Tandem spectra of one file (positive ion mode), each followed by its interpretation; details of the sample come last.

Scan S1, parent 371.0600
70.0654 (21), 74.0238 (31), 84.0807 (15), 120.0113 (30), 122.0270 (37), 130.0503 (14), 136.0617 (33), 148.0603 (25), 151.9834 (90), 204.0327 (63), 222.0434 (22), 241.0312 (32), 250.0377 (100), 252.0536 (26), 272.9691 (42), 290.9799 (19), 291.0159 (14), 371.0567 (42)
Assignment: Small ions: 148.0603 C5H10NO4+, 136.0617 C5H6N5+, 130.0503 C5H8NO3+, 84.0807 C5H10N+, 74.0238 C2H4NO2+, 70.0654 C4H8N+. Formula candidates: C16H14ClF2N2O4+ (75% of fragment height). It comes off at 0.3 min.

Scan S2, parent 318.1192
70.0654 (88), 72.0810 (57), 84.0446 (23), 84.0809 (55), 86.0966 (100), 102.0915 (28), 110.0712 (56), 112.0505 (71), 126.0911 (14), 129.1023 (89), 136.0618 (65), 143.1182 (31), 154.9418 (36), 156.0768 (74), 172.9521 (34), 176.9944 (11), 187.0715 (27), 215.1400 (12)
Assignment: Small ions: 156.0768 C6H10N3O2+, 143.1182 C7H15N2O+, 136.0618 C5H6N5+, 129.1023 C6H13N2O+, 126.0911 C7H12NO+, 112.0505 C4H6N3O+, 110.0712 C5H8N3+, 102.0915 C5H12NO+, 86.0966 C5H12N+, 84.0809 C5H10N+, 84.0446 C4H6NO+, 72.0810 C4H10N+, 70.0654 C4H8N+. Formula candidates: C14H16N5O4+ (83% of fragment height). It comes off at 0.4 min.

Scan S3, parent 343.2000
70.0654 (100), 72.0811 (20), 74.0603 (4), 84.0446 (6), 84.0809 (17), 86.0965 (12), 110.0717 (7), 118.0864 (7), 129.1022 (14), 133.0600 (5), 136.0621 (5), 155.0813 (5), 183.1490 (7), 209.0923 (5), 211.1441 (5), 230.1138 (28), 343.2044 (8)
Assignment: Small ions: 155.0813 C7H11N2O2+, 129.1022 C6H13N2O+, 118.0864 C5H12NO2+, 110.0717 C5H8N3+, 86.0965 C5H12N+, 84.0809 C5H10N+, 84.0446 C4H6NO+, 72.0811 C4H10N+, 70.0654 C4H8N+. It comes off at 0.5 min.

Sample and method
Species: Mus musculus
Mass spectrometer: Q Exactive
Preparation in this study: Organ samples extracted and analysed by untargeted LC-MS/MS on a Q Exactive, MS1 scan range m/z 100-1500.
Sex: female
Material: spleen
Data set: ABX 3D Mouse Plates 22-28
